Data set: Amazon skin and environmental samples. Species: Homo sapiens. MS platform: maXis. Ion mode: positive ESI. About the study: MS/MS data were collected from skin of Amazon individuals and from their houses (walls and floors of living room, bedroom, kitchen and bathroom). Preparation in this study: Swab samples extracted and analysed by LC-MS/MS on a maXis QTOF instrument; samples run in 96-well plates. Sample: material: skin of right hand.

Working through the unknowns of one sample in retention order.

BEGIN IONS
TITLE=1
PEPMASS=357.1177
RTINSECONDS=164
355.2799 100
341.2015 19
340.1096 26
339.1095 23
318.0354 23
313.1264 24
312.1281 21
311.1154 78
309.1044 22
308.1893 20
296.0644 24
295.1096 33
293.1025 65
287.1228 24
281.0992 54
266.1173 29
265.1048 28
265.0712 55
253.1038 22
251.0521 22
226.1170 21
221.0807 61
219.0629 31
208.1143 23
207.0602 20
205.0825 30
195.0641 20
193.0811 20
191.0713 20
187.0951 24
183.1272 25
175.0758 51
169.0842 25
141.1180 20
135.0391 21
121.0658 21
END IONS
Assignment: Mass differences fit CO2 to 313.1264, CH2O2 + H2O to 293.1025, C6H10O5 to 195.0641. Fragments with one fitting formula: 121.0658 C8H9O+. Formula: undetermined. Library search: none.

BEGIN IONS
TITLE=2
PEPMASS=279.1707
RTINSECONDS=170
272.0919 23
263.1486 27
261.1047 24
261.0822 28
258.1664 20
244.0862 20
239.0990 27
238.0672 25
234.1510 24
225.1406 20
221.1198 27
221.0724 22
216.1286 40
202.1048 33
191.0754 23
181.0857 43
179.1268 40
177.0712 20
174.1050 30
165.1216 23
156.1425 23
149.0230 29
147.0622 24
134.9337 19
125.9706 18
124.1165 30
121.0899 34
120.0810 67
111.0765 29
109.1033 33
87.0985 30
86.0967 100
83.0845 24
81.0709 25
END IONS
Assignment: Ion C15H23N2O3+, likely [M+H]+ of C15H22N2O3; structure open.

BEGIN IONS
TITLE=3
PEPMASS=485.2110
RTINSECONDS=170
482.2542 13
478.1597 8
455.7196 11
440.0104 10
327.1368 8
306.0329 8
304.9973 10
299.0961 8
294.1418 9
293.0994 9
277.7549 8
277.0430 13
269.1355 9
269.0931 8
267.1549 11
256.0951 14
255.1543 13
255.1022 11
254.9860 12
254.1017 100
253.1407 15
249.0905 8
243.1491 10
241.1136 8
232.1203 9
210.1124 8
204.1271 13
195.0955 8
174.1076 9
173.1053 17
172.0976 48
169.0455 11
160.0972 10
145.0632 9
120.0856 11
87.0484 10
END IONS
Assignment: Fragments with one fitting formula: 172.0976 C8H14NO3+, 160.0972 C7H14NO3+. Formula: undetermined. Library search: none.

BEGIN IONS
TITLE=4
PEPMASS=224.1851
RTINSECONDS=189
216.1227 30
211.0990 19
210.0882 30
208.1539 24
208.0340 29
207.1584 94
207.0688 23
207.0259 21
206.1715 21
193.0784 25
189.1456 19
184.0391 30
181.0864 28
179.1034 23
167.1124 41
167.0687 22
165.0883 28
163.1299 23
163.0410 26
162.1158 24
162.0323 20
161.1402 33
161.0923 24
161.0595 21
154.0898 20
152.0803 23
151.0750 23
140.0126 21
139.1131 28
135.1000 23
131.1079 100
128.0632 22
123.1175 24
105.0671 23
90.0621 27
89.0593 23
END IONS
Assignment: Ion formula probably C10H26NO4+. Much of the strong signal is not assigned to this ion.

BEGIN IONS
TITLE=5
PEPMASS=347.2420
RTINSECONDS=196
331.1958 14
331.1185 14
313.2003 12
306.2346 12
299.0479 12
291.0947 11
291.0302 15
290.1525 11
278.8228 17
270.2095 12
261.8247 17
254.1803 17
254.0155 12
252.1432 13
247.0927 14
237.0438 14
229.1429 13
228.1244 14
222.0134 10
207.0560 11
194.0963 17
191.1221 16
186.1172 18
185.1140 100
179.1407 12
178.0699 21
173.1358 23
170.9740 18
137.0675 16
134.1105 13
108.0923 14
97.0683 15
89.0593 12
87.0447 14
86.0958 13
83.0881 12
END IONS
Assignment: Fragments with one fitting formula: 89.0593 C4H9O2+, 87.0447 C4H7O2+, 86.0958 C5H12N+. Formula: undetermined. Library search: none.

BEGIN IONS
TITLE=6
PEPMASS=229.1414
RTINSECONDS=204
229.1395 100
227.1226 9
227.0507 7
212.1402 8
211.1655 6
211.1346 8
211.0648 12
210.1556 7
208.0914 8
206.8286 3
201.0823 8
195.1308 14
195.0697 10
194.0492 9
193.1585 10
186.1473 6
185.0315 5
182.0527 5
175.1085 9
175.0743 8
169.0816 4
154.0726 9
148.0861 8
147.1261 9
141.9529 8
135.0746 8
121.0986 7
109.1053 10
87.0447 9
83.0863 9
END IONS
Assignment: Mass differences fit 3 H2O to 175.1085. Formula: undetermined. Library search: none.

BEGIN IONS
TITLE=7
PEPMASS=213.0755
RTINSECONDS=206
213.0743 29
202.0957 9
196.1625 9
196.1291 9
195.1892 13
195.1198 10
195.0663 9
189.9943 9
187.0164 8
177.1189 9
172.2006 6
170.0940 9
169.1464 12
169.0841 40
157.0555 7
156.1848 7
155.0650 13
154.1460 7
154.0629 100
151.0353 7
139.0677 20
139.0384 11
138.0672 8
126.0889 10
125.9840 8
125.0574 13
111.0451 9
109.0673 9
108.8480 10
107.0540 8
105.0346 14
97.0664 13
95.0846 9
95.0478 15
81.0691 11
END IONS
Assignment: [M+H]+ of C10H12O5; best candidate, uncertain: 3,4,5-Trimethoxybenzoic acid, COc1cc(C(=O)O)cc(OC)c1OC.

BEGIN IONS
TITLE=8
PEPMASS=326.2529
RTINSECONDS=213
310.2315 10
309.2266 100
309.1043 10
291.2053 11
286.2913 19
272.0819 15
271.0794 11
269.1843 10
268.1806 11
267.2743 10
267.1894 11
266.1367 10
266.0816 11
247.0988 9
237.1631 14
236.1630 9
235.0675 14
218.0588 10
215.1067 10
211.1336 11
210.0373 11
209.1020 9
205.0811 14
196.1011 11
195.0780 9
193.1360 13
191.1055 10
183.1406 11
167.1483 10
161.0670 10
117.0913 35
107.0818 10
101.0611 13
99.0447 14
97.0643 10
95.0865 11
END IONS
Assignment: Mass differences fit NH3 to 309.2266. Fragments with one fitting formula: 117.0913 C6H13O2+, 99.0447 C5H7O2+, 95.0865 C7H11+. Formula: undetermined. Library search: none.

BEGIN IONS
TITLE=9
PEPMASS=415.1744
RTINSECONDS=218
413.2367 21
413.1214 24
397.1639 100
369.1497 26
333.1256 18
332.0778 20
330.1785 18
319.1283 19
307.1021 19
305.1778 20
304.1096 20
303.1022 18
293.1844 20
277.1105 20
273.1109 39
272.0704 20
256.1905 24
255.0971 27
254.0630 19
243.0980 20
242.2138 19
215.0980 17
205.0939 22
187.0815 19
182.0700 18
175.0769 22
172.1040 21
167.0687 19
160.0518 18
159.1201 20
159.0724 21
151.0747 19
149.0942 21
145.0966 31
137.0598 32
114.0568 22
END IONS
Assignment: Mass differences fit H2O to 397.1639. Fragments with one fitting formula: 145.0966 C6H13N2O2+. Formula: undetermined. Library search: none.

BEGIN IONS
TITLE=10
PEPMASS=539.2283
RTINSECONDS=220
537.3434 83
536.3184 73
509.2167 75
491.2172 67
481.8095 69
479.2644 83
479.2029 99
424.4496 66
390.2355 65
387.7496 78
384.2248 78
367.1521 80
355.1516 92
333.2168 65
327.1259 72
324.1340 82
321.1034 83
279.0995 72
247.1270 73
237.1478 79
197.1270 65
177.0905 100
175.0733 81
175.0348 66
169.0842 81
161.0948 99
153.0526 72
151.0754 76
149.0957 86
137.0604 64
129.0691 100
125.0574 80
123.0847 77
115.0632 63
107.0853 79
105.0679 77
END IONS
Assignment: Ion formula probably C30H35O9+.

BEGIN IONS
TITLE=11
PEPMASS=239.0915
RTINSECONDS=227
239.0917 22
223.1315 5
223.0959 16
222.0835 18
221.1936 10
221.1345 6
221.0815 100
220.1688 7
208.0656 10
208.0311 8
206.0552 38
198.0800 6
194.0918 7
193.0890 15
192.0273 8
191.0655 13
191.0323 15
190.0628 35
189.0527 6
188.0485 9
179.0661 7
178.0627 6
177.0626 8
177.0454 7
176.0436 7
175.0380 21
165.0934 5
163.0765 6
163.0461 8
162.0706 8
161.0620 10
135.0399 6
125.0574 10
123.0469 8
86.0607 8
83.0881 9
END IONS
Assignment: Ion C12H15O5+, likely [M+H]+ of C12H14O5; structure open. Confidence 0.76.
Fragment ions: 239.0917 = C12H15O5+ precursor; 221.0815 = C12H13O4+ (loss of H2O); 190.0628 = C11H10O3+•; 175.0380 = C10H7O3+ (loss of C2H8O2)
Possible structures for C12H14O5 [M+H]+ (probability): 3,4,5-Trimethoxycinnamic acid, COc1cc(C=CC(=O)O)cc(OC)c1OC, p=0.16; COc1cc2c(c(OC)c1C(=O)O)OC(C)C2, p=0.05; COc1cc2c(c(O)c1OC)C(=O)OC(C)C2, p=0.04; other, p=0.75

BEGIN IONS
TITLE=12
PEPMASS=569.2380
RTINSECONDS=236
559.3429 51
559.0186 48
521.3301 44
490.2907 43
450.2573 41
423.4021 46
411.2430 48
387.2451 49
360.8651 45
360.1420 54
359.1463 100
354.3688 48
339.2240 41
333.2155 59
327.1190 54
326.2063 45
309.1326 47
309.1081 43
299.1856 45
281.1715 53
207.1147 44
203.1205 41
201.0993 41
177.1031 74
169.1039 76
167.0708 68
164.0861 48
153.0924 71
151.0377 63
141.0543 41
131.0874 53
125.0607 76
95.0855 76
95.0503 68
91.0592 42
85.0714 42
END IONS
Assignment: Ion formula probably C29H38NaO10+. A better scan would help confirm this.

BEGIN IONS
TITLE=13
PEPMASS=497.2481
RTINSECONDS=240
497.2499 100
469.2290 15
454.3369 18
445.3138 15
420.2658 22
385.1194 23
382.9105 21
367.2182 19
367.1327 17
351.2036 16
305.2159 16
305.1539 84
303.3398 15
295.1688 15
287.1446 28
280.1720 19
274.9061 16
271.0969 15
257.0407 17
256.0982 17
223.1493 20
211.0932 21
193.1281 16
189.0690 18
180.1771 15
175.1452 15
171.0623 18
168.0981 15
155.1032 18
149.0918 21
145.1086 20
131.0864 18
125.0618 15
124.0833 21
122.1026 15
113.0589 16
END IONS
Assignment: Fragments with one fitting formula: 149.0918 C5H13N2O3+, 131.0864 C10H11+. Formula: undetermined. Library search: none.

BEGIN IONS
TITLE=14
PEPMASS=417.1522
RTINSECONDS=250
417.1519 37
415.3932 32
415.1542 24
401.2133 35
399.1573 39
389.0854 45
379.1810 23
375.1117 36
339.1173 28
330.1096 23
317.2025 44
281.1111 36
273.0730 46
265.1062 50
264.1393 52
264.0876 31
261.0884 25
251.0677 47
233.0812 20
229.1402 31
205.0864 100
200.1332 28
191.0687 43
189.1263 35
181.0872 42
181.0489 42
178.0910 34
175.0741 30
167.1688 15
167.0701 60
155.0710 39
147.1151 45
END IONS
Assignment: Ion formula probably C20H26NaO8+.

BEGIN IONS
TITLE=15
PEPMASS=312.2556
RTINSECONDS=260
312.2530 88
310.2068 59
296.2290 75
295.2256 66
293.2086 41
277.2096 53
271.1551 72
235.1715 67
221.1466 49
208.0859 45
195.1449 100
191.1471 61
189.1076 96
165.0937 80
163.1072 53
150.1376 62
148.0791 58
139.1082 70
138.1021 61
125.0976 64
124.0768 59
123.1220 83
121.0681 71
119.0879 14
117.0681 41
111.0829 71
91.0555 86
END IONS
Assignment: Ion formula probably C18H34NO3+. This spectrum alone may not be enough to confirm it. Much of the strong signal is not assigned to this ion.

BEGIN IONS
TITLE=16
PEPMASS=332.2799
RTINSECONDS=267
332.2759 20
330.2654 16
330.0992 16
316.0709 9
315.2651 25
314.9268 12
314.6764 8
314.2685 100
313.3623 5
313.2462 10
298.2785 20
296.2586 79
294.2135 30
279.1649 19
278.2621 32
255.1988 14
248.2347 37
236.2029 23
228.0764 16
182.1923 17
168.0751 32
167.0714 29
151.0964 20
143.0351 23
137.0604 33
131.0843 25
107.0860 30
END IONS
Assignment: Composition C18H38NO4+; not identified further.
